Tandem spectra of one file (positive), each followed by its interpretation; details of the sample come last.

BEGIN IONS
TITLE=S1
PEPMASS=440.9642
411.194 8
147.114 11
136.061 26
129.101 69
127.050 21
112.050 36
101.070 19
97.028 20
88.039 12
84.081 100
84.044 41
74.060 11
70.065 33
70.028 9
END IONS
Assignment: Small ions: 127.050 C5H7N2O2+, 112.050 C4H6N3O+, 88.039 C3H6NO2+, 84.081 C5H10N+, 84.044 C4H6NO+, 74.060 C3H8NO+, 70.065 C4H8N+. Often a marker: 84.081 (lysine or pipecolate immonium), 84.044 (glutamate or glutamine fragment), 70.065 (proline immonium); isomers are possible. The spectrum may be mixed. Retention time: 2.4 min. Collision energy 40.

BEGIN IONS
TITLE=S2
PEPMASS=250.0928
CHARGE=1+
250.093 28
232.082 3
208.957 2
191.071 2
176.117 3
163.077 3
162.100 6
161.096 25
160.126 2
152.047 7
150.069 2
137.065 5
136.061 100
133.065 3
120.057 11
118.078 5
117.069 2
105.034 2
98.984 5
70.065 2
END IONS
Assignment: No annotation. Retention time: 2.3 min. Collision energy 40.

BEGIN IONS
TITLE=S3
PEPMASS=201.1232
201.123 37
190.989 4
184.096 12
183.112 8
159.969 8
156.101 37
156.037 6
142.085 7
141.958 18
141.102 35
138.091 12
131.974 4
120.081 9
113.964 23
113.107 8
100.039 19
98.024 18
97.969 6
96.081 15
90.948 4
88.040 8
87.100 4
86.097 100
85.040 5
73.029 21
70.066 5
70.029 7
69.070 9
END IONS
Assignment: Tentative composition C9H17N2O3+. Estimated probability 0.78. Retention time: 2.5 min. Collision energy 40.
Fragment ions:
m/z 201.123 precursor
m/z 184.096 C9H14NO3+
m/z 183.112 C9H15N2O2+
m/z 156.101 C8H14NO2+
m/z 141.102 C7H13N2O+
m/z 138.091 C8H12NO+
m/z 120.081 C8H10N+
m/z 113.107 C6H13N2+
m/z 100.039 C4H6NO2+
m/z 98.024 C4H4NO2+
m/z 96.081 C6H10N+
m/z 88.040 C3H6NO2+
m/z 86.097 C5H12N+
m/z 85.040 C3H5N2O+
m/z 73.029 C3H5O2+
m/z 70.066 C4H8N+
m/z 70.029 C3H4NO+
m/z 69.070 C5H9+

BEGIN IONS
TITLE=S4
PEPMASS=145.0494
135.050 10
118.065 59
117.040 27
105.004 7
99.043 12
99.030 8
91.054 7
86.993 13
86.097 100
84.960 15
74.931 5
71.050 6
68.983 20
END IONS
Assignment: Small ions: 91.054 C7H7+. The spectrum may be mixed. Retention time: 2.6 min. Collision energy 40.

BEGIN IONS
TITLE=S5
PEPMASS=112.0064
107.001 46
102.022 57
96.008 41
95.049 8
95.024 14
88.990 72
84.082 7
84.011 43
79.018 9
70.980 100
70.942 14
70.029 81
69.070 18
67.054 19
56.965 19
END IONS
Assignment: Likely calcium adduct ion: CaC3H6NO+. Estimated probability 0.65. Retention time: 2.6 min. Collision energy 40.

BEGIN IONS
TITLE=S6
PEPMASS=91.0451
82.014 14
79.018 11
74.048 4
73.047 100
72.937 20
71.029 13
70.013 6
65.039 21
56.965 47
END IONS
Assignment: Unassigned. The spectrum may be mixed. Retention time: 2.3 min. Collision energy 40.

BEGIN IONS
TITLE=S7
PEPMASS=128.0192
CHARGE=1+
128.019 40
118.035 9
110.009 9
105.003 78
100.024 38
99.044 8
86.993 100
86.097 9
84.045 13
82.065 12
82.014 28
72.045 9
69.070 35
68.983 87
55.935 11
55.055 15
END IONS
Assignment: Likely magnesium adduct ion: MgC3H6NO3+. Estimated probability 0.82. Retention time: 2.5 min. Collision energy 40.

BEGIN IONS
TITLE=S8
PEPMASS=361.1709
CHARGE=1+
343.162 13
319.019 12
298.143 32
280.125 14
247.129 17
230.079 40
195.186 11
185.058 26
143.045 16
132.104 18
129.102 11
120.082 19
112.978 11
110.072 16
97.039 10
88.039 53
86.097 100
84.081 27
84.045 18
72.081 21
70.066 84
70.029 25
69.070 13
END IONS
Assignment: [M+H]+ of C14H24N4O7; a weak lead is Asp-Asn-Ile, CCC(C)C(NC(=O)C(CC(N)=O)NC(=O)C(N)CC(=O)O)C(=O)O or something close to it. Estimated probability 0.51. Retention time: 2.5 min. Collision energy 40.
Structure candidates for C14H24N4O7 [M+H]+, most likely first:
Asp-Asn-Ile, CCC(C)C(NC(=O)C(CC(N)=O)NC(=O)C(N)CC(=O)O)C(=O)O (0.11)
not listed (0.89)
Fragment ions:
m/z 343.162 C14H23N4O6+
m/z 247.129 C10H19N2O5+
m/z 230.079 C10H14O6+•
m/z 195.186 C12H23N2+
m/z 185.058 C10H7N3O+•
m/z 143.045 C5H7N2O3+
m/z 129.102 C6H13N2O+
m/z 110.072 C5H8N3+
m/z 97.039 C4H5N2O+
m/z 88.039 C3H6NO2+
m/z 86.097 C5H12N+
m/z 84.081 C5H10N+
m/z 84.045 C4H6NO+
m/z 72.081 C4H10N+
m/z 70.066 C4H8N+
m/z 70.029 C3H4NO+
m/z 69.070 C5H9+

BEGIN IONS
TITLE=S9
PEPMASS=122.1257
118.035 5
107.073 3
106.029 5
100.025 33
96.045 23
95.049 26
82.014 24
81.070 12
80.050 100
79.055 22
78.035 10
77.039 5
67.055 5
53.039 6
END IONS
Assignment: No annotation. Retention time: 2.3 min. Collision energy 40.

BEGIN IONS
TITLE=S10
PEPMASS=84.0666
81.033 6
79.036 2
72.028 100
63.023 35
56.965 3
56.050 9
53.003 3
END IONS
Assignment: Unassigned. The spectrum may be mixed. Retention time: 2.3 min. Collision energy 40.

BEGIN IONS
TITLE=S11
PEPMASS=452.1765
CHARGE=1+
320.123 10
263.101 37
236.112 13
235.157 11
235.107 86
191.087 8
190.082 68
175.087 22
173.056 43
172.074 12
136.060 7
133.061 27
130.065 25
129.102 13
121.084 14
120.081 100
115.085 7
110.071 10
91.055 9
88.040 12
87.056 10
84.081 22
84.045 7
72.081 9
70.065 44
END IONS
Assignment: Small ions: 173.056 C6H9N2O4+, 130.065 C9H8N+, 120.081 C8H10N+, 110.071 C5H8N3+, 91.055 C7H7+, 88.040 C3H6NO2+, 84.081 C5H10N+, 84.045 C4H6NO+, 72.081 C4H10N+, 70.065 C4H8N+. Often a marker: 130.065 (indole methylene), 120.081 (phenylalanine immonium), 84.081 (lysine or pipecolate immonium); isomers are possible. Ranked ion formulas (unconfirmed): C19H26N5O8+ (82% of fragment height). Retention time: 2.5 min. Collision energy 40.

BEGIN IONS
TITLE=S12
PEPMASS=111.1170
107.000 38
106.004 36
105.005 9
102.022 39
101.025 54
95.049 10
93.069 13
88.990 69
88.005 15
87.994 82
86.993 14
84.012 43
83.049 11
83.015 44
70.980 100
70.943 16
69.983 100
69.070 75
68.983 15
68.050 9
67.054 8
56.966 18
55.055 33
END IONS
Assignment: Composition C8H15+; not identified further. May be an in-source fragment. Some main peaks are unassigned, so the spectrum may be mixed. The spectrum may be mixed. Retention time: 2.5 min. Collision energy 40.

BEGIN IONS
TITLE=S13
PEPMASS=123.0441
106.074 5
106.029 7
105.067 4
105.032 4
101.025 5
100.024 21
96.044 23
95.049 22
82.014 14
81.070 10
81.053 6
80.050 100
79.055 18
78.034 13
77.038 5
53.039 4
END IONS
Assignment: Ion C7H7O2+, likely [M+H]+ of C7H6O2; structure open. The spectrum may be mixed. Retention time: 2.3 min. Collision energy 40.

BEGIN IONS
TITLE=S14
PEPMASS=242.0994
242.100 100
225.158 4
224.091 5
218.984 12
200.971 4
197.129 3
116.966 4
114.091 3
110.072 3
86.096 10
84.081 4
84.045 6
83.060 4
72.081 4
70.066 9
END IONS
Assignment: Ion C9H17NNaO5+, likely [M+Na]+ of C9H17NO5; structure open. Estimated probability 0.95. Retention time: 2.4 min. Collision energy 40.
Structure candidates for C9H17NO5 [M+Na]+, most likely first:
pantothenic acid, CC(C)(CO)C(O)C(=O)NCCC(=O)O (0.42)
not listed (0.58)
Fragment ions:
m/z 242.100 precursor
m/z 114.091 C6H12NO+
m/z 86.096 C5H12N+
m/z 84.081 C5H10N+
m/z 84.045 C4H6NO+
m/z 72.081 C4H10N+
m/z 70.066 C4H8N+

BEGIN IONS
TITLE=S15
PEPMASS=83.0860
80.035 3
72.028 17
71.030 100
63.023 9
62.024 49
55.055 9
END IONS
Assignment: Small ions: 55.055 C4H7+. The spectrum may be mixed. Retention time: 2.4 min. Collision energy 40.

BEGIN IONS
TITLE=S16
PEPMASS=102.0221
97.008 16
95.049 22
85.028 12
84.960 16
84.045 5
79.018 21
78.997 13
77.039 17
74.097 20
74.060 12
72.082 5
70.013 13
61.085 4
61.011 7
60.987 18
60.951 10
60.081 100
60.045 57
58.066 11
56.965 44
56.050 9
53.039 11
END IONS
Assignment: Neutral losses: C2H7N to 56.965. Small ions: 53.039 C4H5+. The spectrum may be mixed. Retention time: 2.3 min. Collision energy 40.

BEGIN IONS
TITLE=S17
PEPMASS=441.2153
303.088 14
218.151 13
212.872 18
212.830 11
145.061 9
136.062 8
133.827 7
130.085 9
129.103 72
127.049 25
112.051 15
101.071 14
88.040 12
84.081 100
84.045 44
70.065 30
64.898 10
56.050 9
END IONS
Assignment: Small ions: 145.061 C5H9N2O3+, 136.062 C5H6N5+, 129.103 C6H13N2O+, 101.071 C4H9N2O+, 88.040 C3H6NO2+, 84.081 C5H10N+, 70.065 C4H8N+. Often a marker: 84.081 (lysine or pipecolate immonium), 70.065 (proline immonium); isomers are possible. The spectrum may be mixed. Retention time: 2.4 min. Collision energy 40.

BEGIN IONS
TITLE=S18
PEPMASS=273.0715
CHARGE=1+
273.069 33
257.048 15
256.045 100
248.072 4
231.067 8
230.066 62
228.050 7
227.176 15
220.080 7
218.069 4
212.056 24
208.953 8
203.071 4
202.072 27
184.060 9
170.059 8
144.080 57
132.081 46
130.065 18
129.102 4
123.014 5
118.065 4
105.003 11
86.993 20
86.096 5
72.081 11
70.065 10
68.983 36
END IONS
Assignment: Neutral losses: NH3 to 256.045, HNCO to 230.066. Ranked ion formulas (unconfirmed): C10H13N2O7+ (61% of fragment height). Top candidate: [M+H]+ of C10H12N2O7. If C10H13N2O7+: fragment formulas: 256.045 C10H10NO7+, 230.066 C9H12NO6+, 228.050 C9H10NO6+, 212.056 C9H10NO5+, 202.072 C8H12NO5+, 132.081 C9H10N+, 130.065 C9H8N+, 72.081 C4H10N+, 70.065 C4H8N+. Retention time: 2.7 min. Collision energy 40.

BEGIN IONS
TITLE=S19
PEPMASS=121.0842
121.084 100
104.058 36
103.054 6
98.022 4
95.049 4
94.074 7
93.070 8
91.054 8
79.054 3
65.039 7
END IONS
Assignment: Composition C8H10N+; not identified further. The selected precursor is its M+1 isotope peak. The spectrum may be mixed. Retention time: 2.4 min. Collision energy 40.

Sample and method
Species: Homo sapiens
Instrument: Thermo Orbitrap Exploris 120
Run details: material: whole blood; method: positive ion mode, C18; chromatography: Reversed phase; ACQUITY UPLC BEH C18 (100 x 2.1mm,1.7um)
Data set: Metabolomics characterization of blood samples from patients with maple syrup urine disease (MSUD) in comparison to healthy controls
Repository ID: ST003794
